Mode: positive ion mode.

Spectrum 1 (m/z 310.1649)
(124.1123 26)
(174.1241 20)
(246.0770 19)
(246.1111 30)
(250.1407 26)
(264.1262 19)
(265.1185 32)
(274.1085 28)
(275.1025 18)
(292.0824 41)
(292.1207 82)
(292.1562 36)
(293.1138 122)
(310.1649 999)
Best ion formula, uncertain: C16H24NO5+. Elutes at 2.1 min.

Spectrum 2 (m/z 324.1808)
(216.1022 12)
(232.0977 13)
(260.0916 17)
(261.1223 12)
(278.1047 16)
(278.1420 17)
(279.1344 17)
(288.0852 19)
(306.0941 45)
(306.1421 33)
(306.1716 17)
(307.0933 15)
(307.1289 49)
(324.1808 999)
Best ion formula, uncertain: C17H26NO5+. This scan alone may not settle the call. Elutes at 2.0 min.

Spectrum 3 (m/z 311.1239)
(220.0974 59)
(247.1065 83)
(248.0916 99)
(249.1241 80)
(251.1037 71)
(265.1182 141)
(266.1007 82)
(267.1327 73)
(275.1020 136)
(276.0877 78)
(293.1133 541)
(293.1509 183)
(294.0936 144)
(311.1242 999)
C14H19N2O6+; most likely C14H18N2O6 as [M+H]+. No structure assigned. Estimated probability 0.87. Elutes at 2.1 min.
Peak assignments: m/z 220.0974 C12H14NO3+ loss of C2H5NO3 | m/z 248.0916 C13H14NO4+ loss of CH5NO2 | m/z 249.1241 C13H17N2O3+ loss of CH2O3 | m/z 251.1037 C12H15N2O4+ loss of C2H4O2 | m/z 265.1182 C13H17N2O4+ loss of CH2O2 | m/z 275.1020 C14H15N2O4+ loss of 2 H2O | m/z 276.0877 C14H14NO5+ loss of H2O + NH3 | m/z 293.1133 C14H17N2O5+ loss of H2O | m/z 311.1242 C14H19N2O6+ (precursor)

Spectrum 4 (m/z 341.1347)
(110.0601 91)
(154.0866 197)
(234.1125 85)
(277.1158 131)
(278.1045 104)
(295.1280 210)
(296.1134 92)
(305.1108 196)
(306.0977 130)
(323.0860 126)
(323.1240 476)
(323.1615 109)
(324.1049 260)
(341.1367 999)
Mass differences fit H2O to 323.1240, H2O + NH3 to 306.0977, CH3NO to 296.1134, CH2O2 to 295.1280. Low-mass fragments fit 154.0866 C8H12NO2+, 110.0601 C6H8NO+. Elutes at 1.9 min.

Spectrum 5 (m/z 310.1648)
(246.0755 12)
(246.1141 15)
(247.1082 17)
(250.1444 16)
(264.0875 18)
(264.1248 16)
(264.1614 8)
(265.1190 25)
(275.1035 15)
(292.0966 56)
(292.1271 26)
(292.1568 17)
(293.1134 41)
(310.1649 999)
Likely metal adduct ion. Estimated probability 0.57. Elutes at 1.8 min.

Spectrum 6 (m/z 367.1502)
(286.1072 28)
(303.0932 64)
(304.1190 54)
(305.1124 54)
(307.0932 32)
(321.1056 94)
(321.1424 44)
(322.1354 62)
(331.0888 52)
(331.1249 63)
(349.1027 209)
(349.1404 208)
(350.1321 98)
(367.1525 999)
Mass differences fit H2O to 349.1404. Elutes at 1.8 min.

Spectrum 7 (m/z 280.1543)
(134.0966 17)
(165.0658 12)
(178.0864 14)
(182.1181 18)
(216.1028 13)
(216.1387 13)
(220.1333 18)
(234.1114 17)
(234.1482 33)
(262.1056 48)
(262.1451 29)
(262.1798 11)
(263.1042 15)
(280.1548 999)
Best ion formula, uncertain: C15H22NO4+. Elutes at 1.9 min.

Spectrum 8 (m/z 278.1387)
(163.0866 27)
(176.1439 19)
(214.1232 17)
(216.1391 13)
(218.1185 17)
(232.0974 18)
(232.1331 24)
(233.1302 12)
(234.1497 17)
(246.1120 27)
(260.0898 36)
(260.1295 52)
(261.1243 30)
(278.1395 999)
Composition C15H20NO4+; not identified further. Estimated probability 1.00. Elutes at 2.0 min.
Peak assignments: m/z 176.1439 C12H18N+ loss of C3H2O4 | m/z 214.1232 C14H16NO+ loss of CH2O2 + H2O | m/z 216.1391 C14H18NO+ loss of CH2O3 | m/z 218.1185 C13H16NO2+ loss of C2H4O2 | m/z 232.0974 C13H14NO3+ loss of C2H6O | m/z 232.1331 C14H18NO2+ loss of CH2O2 | m/z 234.1497 C14H20NO2+ loss of CO2 | m/z 246.1120 C14H16NO3+ loss of CH4O | m/z 278.1395 C15H20NO4+ (precursor)

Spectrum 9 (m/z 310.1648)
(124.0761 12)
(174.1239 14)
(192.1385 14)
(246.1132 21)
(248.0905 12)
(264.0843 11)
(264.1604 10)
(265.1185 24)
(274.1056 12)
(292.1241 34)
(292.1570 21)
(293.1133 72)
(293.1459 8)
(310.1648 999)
Best ion formula, uncertain: C16H24NO5+. This scan alone may not settle the call. Elutes at 1.9 min.

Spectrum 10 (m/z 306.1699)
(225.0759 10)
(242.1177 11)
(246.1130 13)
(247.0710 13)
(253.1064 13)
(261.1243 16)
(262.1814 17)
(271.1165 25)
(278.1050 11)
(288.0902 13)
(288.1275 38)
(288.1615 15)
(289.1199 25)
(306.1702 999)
Composition C17H24NO4+; not identified further. This scan alone may not settle the call. Elutes at 2.1 min.

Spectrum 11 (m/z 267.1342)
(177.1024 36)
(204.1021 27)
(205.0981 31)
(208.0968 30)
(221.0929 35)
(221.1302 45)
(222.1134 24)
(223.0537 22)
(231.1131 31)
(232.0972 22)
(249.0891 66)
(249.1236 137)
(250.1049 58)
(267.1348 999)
C13H19N2O4+; most likely C13H18N2O4 as [M+H]+. No structure assigned. Estimated probability 0.72. Elutes at 1.9 min.
Peak assignments: m/z 177.1024 C10H13N2O+ loss of C3H6O3 | m/z 204.1021 C12H14NO2+ loss of CH5NO2 | m/z 205.0981 C11H13N2O2+ loss of C2H6O2 | m/z 208.0968 C11H14NO3+ loss of C2H5NO | m/z 221.0929 C11H13N2O3+ loss of C2H6O | m/z 222.1134 C12H16NO3+ loss of CH3NO | m/z 231.1131 C13H15N2O2+ loss of 2 H2O | m/z 232.0972 C13H14NO3+ loss of H2O + NH3 | m/z 249.1236 C13H17N2O3+ loss of H2O | m/z 267.1348 C13H19N2O4+ (precursor)

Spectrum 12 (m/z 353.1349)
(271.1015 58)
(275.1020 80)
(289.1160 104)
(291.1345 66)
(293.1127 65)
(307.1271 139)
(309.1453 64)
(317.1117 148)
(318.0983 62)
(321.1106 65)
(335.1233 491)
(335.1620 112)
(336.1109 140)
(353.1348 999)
Best ion formula, uncertain: C16H21N2O7+. Estimated probability 0.60. Elutes at 2.0 min.
Peak assignments: m/z 275.1020 C14H15N2O4+ loss of C2H6O3 | m/z 289.1160 C12H19NO7+• | m/z 291.1345 C15H19N2O4+ loss of CH2O3 | m/z 293.1127 C14H17N2O5+ loss of C2H4O2 | m/z 309.1453 C15H21N2O5+ loss of CO2 | m/z 318.0983 C16H16NO6+ loss of H2O + NH3 | m/z 335.1233 C16H19N2O6+ loss of H2O | m/z 353.1348 C16H21N2O7+ (precursor)

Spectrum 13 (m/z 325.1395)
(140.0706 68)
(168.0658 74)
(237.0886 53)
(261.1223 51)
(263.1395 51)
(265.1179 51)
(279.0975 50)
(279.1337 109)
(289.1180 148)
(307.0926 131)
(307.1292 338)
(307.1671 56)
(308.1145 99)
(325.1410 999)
C15H21N2O6+; most likely C15H20N2O6 as [M+H]+. No structure assigned. Estimated probability 0.86. Elutes at 1.8 min.
Peak assignments: m/z 140.0706 C7H10NO2+ loss of C8H11NO4 | m/z 168.0658 C8H10NO3+ loss of C7H11NO3 | m/z 261.1223 C14H17N2O3+ loss of CH2O2 + H2O | m/z 263.1395 C14H19N2O3+ loss of CH2O3 | m/z 265.1179 C13H17N2O4+ loss of C2H4O2 | m/z 279.0975 C13H15N2O5+ loss of C2H6O | m/z 279.1337 C14H19N2O4+ loss of CH2O2 | m/z 289.1180 C15H17N2O4+ loss of 2 H2O | m/z 307.1292 C15H19N2O5+ loss of H2O | m/z 325.1410 C15H21N2O6+ (precursor)

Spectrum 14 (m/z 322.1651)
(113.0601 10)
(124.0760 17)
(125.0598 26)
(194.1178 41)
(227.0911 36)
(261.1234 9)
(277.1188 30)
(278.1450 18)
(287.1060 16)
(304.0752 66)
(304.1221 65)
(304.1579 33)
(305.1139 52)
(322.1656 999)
Composition C17H24NO5+; not identified further. This scan alone may not settle the call. Elutes at 1.8 min.

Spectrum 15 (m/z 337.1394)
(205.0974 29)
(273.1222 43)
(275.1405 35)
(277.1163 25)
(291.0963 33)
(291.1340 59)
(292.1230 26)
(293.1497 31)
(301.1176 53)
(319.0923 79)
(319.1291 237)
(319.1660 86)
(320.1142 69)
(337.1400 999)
C16H21N2O6+; most likely C16H20N2O6 as [M+H]+. No structure assigned. Estimated probability 0.75. Elutes at 1.9 min.
Peak assignments: m/z 205.0974 C11H13N2O2+ loss of C5H8O4 | m/z 273.1222 C15H17N2O3+ loss of CH2O2 + H2O | m/z 291.0963 C14H15N2O5+ loss of C2H6O | m/z 291.1340 C15H19N2O4+ loss of CH2O2 | m/z 293.1497 C15H21N2O4+ loss of CO2 | m/z 301.1176 C16H17N2O4+ loss of 2 H2O | m/z 319.1291 C16H19N2O5+ loss of H2O | m/z 320.1142 C16H18NO6+ loss of NH3 | m/z 337.1400 C16H21N2O6+ (precursor)

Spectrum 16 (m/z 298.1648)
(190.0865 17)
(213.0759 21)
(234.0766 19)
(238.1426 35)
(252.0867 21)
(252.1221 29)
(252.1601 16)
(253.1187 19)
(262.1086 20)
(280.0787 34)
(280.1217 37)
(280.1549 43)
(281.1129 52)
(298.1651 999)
Best ion formula, uncertain: C15H24NO5+. This scan alone may not settle the call. Elutes at 1.8 min.

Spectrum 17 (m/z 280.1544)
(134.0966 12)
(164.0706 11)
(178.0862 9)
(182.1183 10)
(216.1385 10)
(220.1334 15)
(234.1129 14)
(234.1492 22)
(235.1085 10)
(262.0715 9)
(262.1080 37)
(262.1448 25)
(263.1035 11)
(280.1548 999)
Composition C15H22NO4+; not identified further. Estimated probability 0.99. Elutes at 1.8 min.
Peak assignments: m/z 134.0966 C9H12N+ loss of C6H10O4 | m/z 164.0706 C9H10NO2+ loss of C6H12O2 | m/z 178.0862 C10H12NO2+ loss of C5H10O2 | m/z 182.1183 C10H16NO2+ loss of C5H6O2 | m/z 216.1385 C14H18NO+ loss of CH2O2 + H2O | m/z 220.1334 C13H18NO2+ loss of C2H4O2 | m/z 234.1129 C13H16NO3+ loss of C2H6O | m/z 234.1492 C14H20NO2+ loss of CH2O2 | m/z 262.1448 C15H20NO3+ loss of H2O | m/z 280.1548 C15H22NO4+ (precursor)

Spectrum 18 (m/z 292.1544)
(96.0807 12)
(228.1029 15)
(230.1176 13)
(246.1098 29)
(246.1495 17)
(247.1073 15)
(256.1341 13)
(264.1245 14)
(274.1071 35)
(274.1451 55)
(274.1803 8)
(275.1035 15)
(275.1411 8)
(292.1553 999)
C16H22NO4+; most likely C16H21NO4 as [M+H]+. No structure assigned. Elutes at 1.9 min.

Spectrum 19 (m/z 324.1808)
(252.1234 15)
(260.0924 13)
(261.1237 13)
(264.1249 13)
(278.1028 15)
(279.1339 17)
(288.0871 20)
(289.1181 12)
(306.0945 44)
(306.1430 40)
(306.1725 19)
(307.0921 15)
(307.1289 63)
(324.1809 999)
Best ion formula, uncertain: C17H26NO5+. This scan alone may not settle the call. Elutes at 1.9 min.

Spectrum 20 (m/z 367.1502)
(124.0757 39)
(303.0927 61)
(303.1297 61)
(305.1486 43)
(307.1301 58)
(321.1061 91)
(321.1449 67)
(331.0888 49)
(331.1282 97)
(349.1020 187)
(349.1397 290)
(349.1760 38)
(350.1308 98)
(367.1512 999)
Best ion formula, uncertain: C17H23N2O7+. The call may need more than this one scan. Elutes at 2.0 min.

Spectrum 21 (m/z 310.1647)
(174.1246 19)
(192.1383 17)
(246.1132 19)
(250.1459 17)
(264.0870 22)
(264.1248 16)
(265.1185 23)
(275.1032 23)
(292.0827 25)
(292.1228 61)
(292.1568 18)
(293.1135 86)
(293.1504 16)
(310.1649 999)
Best ion formula, uncertain: C16H24NO5+. Elutes at 2.0 min.

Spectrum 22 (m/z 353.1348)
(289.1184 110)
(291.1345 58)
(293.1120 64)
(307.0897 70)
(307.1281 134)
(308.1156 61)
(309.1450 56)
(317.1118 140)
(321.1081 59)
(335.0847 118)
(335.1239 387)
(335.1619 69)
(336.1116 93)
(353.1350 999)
Best ion formula, uncertain: C16H21N2O7+. This scan alone may not settle the call. Estimated probability 0.81. Elutes at 1.8 min.
Peak assignments: m/z 289.1184 C15H17N2O4+ loss of CH2O2 + H2O | m/z 291.1345 C15H19N2O4+ loss of CH2O3 | m/z 293.1120 C14H17N2O5+ loss of C2H4O2 | m/z 307.1281 C15H19N2O5+ loss of CH2O2 | m/z 309.1450 C15H21N2O5+ loss of CO2 | m/z 317.1118 C16H17N2O5+ loss of 2 H2O | m/z 321.1081 C15H17N2O6+ loss of CH4O | m/z 335.1239 C16H19N2O6+ loss of H2O | m/z 353.1350 C16H21N2O7+ (precursor)

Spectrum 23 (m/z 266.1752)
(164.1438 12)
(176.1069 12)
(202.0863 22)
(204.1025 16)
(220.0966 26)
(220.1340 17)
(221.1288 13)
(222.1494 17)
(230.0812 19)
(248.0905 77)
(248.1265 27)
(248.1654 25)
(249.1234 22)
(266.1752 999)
Best ion formula, uncertain: C15H24NO3+. Elutes at 1.8 min.

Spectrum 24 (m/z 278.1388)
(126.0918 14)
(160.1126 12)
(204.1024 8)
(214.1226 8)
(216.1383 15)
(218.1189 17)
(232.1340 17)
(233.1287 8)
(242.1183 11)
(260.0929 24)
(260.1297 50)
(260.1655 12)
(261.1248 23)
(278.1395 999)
Composition C15H20NO4+; not identified further. Elutes at 1.8 min.

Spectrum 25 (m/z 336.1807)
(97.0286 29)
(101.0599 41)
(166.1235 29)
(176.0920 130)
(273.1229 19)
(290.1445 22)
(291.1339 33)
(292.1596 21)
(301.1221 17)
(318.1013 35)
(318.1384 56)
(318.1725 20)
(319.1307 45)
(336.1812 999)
Best ion formula, uncertain: C18H26NO5+. This scan alone may not settle the call. Elutes at 2.1 min.

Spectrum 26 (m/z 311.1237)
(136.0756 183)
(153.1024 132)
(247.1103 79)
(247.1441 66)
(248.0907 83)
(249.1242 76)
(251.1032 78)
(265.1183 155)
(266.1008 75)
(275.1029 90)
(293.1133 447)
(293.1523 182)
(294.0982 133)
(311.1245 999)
C14H19N2O6+; most likely C14H18N2O6 as [M+H]+. No structure assigned. Estimated probability 0.73. Elutes at 2.0 min.
Peak assignments: m/z 136.0756 C8H10NO+ loss of C6H9NO5 | m/z 153.1024 C8H13N2O+ loss of C6H6O5 | m/z 248.0907 C13H14NO4+ loss of CH5NO2 | m/z 249.1242 C13H17N2O3+ loss of CH2O3 | m/z 251.1032 C12H15N2O4+ loss of C2H4O2 | m/z 265.1183 C13H17N2O4+ loss of CH2O2 | m/z 275.1029 C14H15N2O4+ loss of 2 H2O | m/z 293.1133 C14H17N2O5+ loss of H2O | m/z 294.0982 C14H16NO6+ loss of NH3 | m/z 311.1245 C14H19N2O6+ (precursor)

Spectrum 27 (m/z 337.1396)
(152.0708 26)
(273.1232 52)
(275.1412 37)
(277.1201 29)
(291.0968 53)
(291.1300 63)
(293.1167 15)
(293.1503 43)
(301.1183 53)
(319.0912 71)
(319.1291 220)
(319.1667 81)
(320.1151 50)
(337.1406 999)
C16H21N2O6+; most likely C16H20N2O6 as [M+H]+. No structure assigned. Estimated probability 0.85. Elutes at 1.7 min.
Peak assignments: m/z 152.0708 C8H10NO2+ loss of C8H11NO4 | m/z 273.1232 C15H17N2O3+ loss of CH2O2 + H2O | m/z 291.0968 C14H15N2O5+ loss of C2H6O | m/z 293.1503 C15H21N2O4+ loss of CO2 | m/z 301.1183 C16H17N2O4+ loss of 2 H2O | m/z 319.1291 C16H19N2O5+ loss of H2O | m/z 337.1406 C16H21N2O6+ (precursor)

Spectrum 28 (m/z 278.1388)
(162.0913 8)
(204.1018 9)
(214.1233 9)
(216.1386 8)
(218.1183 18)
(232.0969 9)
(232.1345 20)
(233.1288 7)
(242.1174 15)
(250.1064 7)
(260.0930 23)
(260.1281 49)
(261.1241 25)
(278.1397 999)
C15H20NO4+; most likely C15H19NO4 as [M+H]+. No structure assigned. Estimated probability 0.72. Elutes at 1.7 min.
Peak assignments: m/z 162.0913 C10H12NO+ loss of C5H8O3 | m/z 204.1018 C12H14NO2+ loss of C3H6O2 | m/z 214.1233 C14H16NO+ loss of CH2O2 + H2O | m/z 216.1386 C14H18NO+ loss of CH2O3 | m/z 218.1183 C13H16NO2+ loss of C2H4O2 | m/z 232.0969 C13H14NO3+ loss of C2H6O | m/z 242.1174 C15H16NO2+ loss of 2 H2O | m/z 250.1064 C13H16NO4+ loss of C2H4 | m/z 260.1281 C15H18NO3+ loss of H2O | m/z 278.1397 C15H20NO4+ (precursor)

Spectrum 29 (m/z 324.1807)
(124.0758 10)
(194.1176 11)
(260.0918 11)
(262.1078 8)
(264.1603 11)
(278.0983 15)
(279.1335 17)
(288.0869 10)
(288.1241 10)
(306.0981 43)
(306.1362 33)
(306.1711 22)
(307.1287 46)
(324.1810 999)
Best ion formula, uncertain: C17H26NO5+. This scan alone may not settle the call. Elutes at 2.1 min.

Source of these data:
Source given for the study: environmental samples
Acquired on: Q Exactive
Sample: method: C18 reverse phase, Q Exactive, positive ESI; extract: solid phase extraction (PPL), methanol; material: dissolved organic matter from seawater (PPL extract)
Study: Lab ETNP 2017 and 2018
Tags: DOM, marine metabolomes
